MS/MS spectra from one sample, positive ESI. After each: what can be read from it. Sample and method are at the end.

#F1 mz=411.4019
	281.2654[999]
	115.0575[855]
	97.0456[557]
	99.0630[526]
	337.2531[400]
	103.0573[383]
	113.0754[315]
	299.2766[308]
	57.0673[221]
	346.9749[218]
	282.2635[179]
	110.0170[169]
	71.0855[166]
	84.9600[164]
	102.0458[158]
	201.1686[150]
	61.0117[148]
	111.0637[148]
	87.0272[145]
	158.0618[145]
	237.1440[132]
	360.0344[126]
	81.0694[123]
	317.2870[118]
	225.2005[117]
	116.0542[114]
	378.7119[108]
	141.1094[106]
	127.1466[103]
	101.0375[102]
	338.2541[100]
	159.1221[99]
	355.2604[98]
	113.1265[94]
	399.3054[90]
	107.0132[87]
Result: Not annotated. Observed at 1002 s.

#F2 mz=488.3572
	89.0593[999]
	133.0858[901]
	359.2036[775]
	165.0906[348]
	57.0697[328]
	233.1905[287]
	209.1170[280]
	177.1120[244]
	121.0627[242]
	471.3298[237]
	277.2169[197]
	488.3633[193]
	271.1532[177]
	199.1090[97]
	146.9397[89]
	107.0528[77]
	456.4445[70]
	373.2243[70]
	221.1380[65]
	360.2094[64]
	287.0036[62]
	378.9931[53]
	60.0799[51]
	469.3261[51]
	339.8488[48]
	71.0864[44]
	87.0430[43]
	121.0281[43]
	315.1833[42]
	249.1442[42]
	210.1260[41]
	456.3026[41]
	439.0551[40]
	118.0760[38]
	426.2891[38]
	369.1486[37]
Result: Likely CC(C)(C)CC(C)(C)c1ccc(OCCOCCOCCOCCOCCOCCO)cc1 (C26H46O7, [M+NH4]+). Observed at 993 s.
Fragment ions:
- m/z 488.3633 precursor
- m/z 471.3298 C26H47O7+
- m/z 373.2243 C19H33O7+
- m/z 359.2036 C18H31O7+ from *c1ccc(OCCOCCOCCOCCOCCOCCO)cc1
- m/z 315.1833 C16H27O6+
- m/z 271.1532 C14H23O5+
- m/z 233.1905 C16H25O+ from *CCOc1ccc(C(C)(C)CC(C)(C)C)cc1
- m/z 210.1260 C15H16N+
- m/z 209.1170 C12H17O3+
- m/z 165.0906 C10H13O2+
- m/z 121.0281 C7H5O2+
- m/z 87.0430 C4H7O2+
- m/z 71.0864 C5H11+ from *CC(C)(C)C
- m/z 57.0697 C4H9+ from *C(C)(C)C
Candidates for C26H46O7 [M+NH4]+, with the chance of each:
- CC(C)(C)CC(C)(C)c1ccc(OCCOCCOCCOCCOCCOCCO)cc1, p=76%
- something else, p=24%

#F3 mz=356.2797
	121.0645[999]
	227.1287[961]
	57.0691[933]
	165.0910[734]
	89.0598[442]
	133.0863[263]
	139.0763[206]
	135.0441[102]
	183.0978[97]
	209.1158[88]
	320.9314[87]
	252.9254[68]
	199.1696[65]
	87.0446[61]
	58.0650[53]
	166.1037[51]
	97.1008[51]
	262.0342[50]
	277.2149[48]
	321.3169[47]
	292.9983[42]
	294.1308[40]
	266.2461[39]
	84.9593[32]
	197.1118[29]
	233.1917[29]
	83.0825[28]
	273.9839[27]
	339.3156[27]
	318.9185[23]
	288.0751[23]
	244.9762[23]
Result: Likely CC(C)(C)CC(C)(C)c1ccc(OCCOCCOCCO)cc1 (C20H34O4, [M+NH4]+). Likely class: Benzene and substituted derivatives. Observed at 987 s.
Fragment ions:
- m/z 277.2149 C18H29O2+ from *CCOCCOc1ccc(C(C)(C)CC(C)(C)C)cc1
- m/z 227.1287 C12H19O4+ from *c1ccc(OCCOCCOCCO)cc1
- m/z 199.1696 C12H23O2+
- m/z 165.0910 C10H13O2+
- m/z 139.0763 C8H11O2+
- m/z 135.0441 C8H7O2+
- m/z 121.0645 C8H9O+
- m/z 97.1008 C7H13+
- m/z 87.0446 C4H7O2+
- m/z 57.0691 C4H9+ from *C(C)(C)C
Candidates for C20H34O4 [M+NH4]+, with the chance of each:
- CC(C)(C)CC(C)(C)c1ccc(OCCOCCOCCO)cc1, p=71%
- something else, p=29%

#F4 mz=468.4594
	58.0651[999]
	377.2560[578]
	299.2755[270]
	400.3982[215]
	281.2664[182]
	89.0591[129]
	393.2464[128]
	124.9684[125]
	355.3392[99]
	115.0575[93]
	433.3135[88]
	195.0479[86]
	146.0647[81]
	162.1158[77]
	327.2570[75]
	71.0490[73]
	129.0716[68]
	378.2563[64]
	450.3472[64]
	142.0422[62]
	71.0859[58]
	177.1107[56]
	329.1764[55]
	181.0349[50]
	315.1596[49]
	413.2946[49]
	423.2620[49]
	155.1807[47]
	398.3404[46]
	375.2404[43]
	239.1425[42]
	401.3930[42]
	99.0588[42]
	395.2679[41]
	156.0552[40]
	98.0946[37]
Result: Mass differences fit C5H8 to 400.3982. Observed at 997 s.

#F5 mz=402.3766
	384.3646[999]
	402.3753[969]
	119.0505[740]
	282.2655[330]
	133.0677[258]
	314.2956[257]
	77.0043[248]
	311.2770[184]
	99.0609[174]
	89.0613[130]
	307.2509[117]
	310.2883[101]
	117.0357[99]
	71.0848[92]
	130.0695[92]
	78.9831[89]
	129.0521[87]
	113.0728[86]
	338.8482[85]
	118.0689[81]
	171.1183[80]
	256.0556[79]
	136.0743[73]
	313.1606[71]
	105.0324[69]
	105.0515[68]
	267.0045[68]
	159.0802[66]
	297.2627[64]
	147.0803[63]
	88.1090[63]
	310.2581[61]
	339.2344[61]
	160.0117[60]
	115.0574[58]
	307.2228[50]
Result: Mass differences fit H2O to 384.3646. Observed at 995 s.

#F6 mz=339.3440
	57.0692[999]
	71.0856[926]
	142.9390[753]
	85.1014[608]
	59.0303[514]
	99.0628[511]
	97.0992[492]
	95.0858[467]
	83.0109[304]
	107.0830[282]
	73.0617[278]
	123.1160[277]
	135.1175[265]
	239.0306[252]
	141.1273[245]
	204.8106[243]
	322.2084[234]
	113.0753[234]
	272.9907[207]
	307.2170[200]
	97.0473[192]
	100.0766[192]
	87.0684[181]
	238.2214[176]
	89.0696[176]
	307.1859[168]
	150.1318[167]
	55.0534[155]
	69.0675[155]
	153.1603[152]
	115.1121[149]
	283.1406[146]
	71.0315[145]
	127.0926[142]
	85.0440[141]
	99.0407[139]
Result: Unknown. Observed at 1000 s.

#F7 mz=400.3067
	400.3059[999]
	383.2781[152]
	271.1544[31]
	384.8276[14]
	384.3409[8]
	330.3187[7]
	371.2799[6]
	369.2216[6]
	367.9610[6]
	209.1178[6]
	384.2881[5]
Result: Likely Triton X-45(n=4), CC(C)(C)CC(C)(C)c1ccc(OCCOCCOCCOCCO)cc1 (C22H38O5, [M+NH4]+). Likely class: Benzene and substituted derivatives. A better scan would help confirm this. Observed at 989 s.
Fragment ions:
- m/z 400.3059 precursor
- m/z 383.2781 C22H39O5+
- m/z 271.1544 C14H23O5+ from *c1ccc(OCCOCCOCCOCCO)cc1
Candidates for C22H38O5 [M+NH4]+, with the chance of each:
- Triton X-45(n=4), CC(C)(C)CC(C)(C)c1ccc(OCCOCCOCCOCCO)cc1, p=75%
- something else, p=25%

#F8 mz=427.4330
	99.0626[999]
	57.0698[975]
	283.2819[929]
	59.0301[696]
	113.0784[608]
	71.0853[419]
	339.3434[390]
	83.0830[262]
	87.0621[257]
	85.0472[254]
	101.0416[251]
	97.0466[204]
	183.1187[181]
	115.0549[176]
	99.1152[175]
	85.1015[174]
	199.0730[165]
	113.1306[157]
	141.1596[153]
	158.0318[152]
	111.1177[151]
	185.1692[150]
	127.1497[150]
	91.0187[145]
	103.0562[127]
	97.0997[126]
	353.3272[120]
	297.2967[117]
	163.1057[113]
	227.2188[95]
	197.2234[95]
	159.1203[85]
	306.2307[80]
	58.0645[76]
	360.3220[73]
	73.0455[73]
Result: Unknown. Observed at 1002 s.

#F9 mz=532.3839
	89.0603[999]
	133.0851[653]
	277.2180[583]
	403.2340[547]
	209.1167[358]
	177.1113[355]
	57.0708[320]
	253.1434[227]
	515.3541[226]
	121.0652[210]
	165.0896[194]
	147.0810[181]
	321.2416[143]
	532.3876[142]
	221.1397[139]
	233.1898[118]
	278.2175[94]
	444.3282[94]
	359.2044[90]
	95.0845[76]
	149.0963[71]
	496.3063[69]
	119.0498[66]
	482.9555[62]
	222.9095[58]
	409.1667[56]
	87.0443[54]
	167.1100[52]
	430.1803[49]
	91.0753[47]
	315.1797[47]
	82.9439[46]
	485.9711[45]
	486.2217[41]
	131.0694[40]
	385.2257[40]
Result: Likely CC(C)(C)CC(C)(C)c1ccc(OCCOCCOCCOCCOCCOCCOCCO)cc1 (C28H50O8, [M+NH4]+). Likely class: Benzene and substituted derivatives. Observed at 994 s.
Fragment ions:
- m/z 532.3876 precursor
- m/z 515.3541 C28H51O8+
- m/z 444.3282 C24H46NO6+
- m/z 403.2340 C20H35O8+ from *c1ccc(OCCOCCOCCOCCOCCOCCOCCO)cc1
- m/z 359.2044 C18H31O7+
- m/z 315.1797 C16H27O6+
- m/z 277.2180 C18H29O2+ from *CCOCCOc1ccc(C(C)(C)CC(C)(C)C)cc1
- m/z 253.1434 C14H21O4+
- m/z 233.1898 C16H25O+ from *CCOc1ccc(C(C)(C)CC(C)(C)C)cc1
- m/z 209.1167 C12H17O3+
- m/z 165.0896 C10H13O2+
- m/z 149.0963 C10H13O+
- m/z 147.0810 C10H11O+
- m/z 131.0694 C6H11O3+
- m/z 121.0652 C8H9O+
- m/z 119.0498 C8H7O+
- m/z 95.0845 C7H11+
- m/z 91.0753 C4H11O2+ from *CCOCCO
- m/z 87.0443 C4H7O2+
- m/z 57.0708 C4H9+ from *C(C)(C)C
Candidates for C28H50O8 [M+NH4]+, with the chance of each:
- CC(C)(C)CC(C)(C)c1ccc(OCCOCCOCCOCCOCCOCCOCCO)cc1, p=77%
- something else, p=23%

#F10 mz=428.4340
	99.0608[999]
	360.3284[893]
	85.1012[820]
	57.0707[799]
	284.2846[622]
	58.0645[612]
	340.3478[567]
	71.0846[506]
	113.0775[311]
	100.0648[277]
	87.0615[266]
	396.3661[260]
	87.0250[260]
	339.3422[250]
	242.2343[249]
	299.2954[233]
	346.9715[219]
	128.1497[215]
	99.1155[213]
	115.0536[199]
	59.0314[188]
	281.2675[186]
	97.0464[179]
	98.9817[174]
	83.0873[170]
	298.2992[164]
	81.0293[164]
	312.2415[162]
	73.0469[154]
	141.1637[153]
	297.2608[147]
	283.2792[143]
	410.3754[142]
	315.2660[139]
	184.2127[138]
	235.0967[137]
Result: Unassigned. Observed at 986 s.

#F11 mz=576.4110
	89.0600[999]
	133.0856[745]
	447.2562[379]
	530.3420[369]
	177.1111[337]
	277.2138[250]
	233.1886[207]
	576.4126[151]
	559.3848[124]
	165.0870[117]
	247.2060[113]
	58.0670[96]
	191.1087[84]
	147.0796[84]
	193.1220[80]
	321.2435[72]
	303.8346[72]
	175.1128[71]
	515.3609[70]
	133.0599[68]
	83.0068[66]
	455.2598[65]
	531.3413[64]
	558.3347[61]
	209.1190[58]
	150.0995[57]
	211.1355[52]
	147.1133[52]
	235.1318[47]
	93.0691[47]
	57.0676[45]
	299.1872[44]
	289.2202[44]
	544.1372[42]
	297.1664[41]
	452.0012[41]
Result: Ion formula probably C30H58NO9+. Observed at 996 s.
Fragment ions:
- m/z 576.4126 precursor
- m/z 559.3848 C30H55O9+
- m/z 515.3609 C28H51O8+
- m/z 447.2562 C22H39O9+
- m/z 299.1872 C16H27O5+
- m/z 297.1664 C23H21+
- m/z 277.2138 C18H29O2+
- m/z 247.2060 C17H27O+
- m/z 235.1318 C14H19O3+
- m/z 233.1886 C16H25O+
- m/z 209.1190 C12H17O3+
- m/z 193.1220 C12H17O2+
- m/z 177.1111 C8H17O4+
- m/z 175.1128 C12H15O+
- m/z 147.0796 C10H11O+
- m/z 133.0856 C6H13O3+
- m/z 93.0691 C7H9+
- m/z 89.0600 C4H9O2+

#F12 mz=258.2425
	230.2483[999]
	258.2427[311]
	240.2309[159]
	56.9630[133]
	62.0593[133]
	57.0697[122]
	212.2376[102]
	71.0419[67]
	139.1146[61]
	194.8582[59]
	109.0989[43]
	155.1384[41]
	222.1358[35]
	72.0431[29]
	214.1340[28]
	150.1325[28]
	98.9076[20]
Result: Likely formula C15H31NO2 ([M+H]+, ion C15H32NO2+). Observed at 991 s.
Fragment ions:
- m/z 258.2427 precursor
- m/z 240.2309 C15H30NO+
- m/z 230.2483 C14H32NO+
- m/z 212.2376 C14H30N+
- m/z 62.0593 C2H8NO+
- m/z 57.0697 C4H9+
Candidates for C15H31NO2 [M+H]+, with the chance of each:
- CCCCCCCCCCCCN(C=O)CCO (in silico), p=20%
- something else, p=80%

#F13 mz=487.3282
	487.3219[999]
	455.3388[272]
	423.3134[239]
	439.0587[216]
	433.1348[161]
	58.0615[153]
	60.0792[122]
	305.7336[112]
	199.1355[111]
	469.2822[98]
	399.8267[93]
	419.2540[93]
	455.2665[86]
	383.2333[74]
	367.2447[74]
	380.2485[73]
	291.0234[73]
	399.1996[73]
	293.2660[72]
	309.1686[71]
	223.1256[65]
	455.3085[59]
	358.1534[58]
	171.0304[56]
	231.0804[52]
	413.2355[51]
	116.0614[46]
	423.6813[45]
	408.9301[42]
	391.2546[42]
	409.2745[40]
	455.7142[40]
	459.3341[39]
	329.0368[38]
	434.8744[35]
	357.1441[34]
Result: Mass differences fit CO to 459.3341, CH2O2 + H2O to 423.3134. Observed at 985 s.

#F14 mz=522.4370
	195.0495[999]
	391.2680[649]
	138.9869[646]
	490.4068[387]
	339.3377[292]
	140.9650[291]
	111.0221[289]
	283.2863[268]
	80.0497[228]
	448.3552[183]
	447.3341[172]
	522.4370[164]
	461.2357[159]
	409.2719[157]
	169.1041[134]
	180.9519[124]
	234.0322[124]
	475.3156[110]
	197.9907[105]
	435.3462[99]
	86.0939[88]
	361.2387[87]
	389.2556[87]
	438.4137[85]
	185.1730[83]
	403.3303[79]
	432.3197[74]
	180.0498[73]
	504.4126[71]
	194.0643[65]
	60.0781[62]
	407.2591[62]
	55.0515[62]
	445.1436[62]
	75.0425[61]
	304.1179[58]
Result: Ion formula probably C28H60NO7+. Another ion of the same compound would help confirm this. Observed at 1003 s.
Fragment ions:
- m/z 522.4370 precursor
- m/z 490.4068 C27H56NO6+
- m/z 195.0495 C6H11O7+
- m/z 194.0643 C6H12NO6+
- m/z 180.0498 C5H10NO6+
- m/z 138.9869 C2H3O7+
- m/z 80.0497 C5H6N+
- m/z 75.0425 C3H7O2+

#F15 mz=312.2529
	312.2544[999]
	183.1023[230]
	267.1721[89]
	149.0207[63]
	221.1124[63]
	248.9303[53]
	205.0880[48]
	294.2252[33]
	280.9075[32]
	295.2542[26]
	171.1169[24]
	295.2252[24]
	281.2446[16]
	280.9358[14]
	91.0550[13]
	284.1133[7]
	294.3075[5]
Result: The ion is C18H34NO3+. A better scan would help confirm this. Observed at 985 s.

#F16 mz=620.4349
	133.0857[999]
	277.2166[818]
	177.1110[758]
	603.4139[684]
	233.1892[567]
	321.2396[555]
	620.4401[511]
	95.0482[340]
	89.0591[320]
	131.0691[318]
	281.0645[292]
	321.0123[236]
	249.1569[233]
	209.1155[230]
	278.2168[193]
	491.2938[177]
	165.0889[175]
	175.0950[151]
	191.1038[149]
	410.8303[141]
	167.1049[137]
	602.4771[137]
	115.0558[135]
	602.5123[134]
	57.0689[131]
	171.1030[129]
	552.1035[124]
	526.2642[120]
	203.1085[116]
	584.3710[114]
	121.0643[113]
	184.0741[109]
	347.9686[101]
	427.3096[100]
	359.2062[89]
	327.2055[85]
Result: Ion formula probably C32H62NO10+. Likely class: Phenol ethers. Observed at 998 s.
Fragment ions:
- m/z 620.4401 precursor
- m/z 603.4139 C32H59O10+
- m/z 427.3096 C24H43O6+
- m/z 359.2062 C18H31O7+
- m/z 321.2396 C20H33O3+
- m/z 281.0645 C13H13O7+
- m/z 277.2166 C18H29O2+
- m/z 233.1892 C16H25O+
- m/z 209.1155 C12H17O3+
- m/z 203.1085 C13H15O2+
- m/z 184.0741 C12H10NO+
- m/z 177.1110 C8H17O4+
- m/z 175.0950 C8H15O4+
- m/z 171.1030 C9H15O3+
- m/z 133.0857 C6H13O3+
- m/z 131.0691 C6H11O3+
- m/z 121.0643 C8H9O+
- m/z 115.0558 C9H7+
- m/z 95.0482 C6H7O+
- m/z 89.0591 C4H9O2+
- m/z 57.0689 C4H9+

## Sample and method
Mass spectrometer: 6545 Q-TOF LC/MS
Sample: run type: blank
Study: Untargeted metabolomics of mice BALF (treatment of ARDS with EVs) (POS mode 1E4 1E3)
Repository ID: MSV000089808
